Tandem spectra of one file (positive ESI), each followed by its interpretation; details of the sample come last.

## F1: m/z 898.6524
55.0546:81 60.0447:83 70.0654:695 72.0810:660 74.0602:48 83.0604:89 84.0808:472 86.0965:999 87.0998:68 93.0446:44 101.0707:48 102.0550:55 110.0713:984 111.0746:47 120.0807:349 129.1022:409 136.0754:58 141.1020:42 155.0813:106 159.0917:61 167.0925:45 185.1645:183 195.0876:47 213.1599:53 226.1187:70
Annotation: Low-mass fragments fit 110.0713 C5H8N3+, 86.0965 C5H12N+, 84.0808 C5H10N+, 72.0810 C4H10N+, 70.0654 C4H8N+. Possible markers: 110.0713 (histidine immonium), 86.0965 (leucine or isoleucine immonium), 84.0808 (lysine or pipecolate immonium). No formula scored well. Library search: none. Retention 261 s.

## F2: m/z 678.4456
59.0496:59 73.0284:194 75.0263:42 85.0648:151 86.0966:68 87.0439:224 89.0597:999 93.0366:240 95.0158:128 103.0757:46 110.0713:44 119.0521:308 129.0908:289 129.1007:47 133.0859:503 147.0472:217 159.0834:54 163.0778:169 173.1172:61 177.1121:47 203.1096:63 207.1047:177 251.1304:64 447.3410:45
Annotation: Low-mass fragments fit 133.0859 C6H13O3+, 129.0908 C7H13O2+, 89.0597 C4H9O2+, 87.0439 C4H7O2+, 73.0284 C3H5O2+. Possible markers: 133.0859 (polyethylene glycol unit), 89.0597 (polyethylene glycol unit). No formula scored well. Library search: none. Retention 270 s.

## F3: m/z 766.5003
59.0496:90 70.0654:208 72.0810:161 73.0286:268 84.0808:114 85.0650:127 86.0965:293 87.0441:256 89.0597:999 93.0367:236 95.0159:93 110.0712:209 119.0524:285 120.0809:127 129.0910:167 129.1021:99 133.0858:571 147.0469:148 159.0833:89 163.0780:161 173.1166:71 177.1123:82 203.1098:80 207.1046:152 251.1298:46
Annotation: Low-mass fragments fit 133.0858 C6H13O3+, 89.0597 C4H9O2+, 87.0441 C4H7O2+, 86.0965 C5H12N+, 73.0286 C3H5O2+. Possible markers: 133.0858 (polyethylene glycol unit), 89.0597 (polyethylene glycol unit), 86.0965 (leucine or isoleucine immonium). No formula scored well. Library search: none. Retention 273 s.
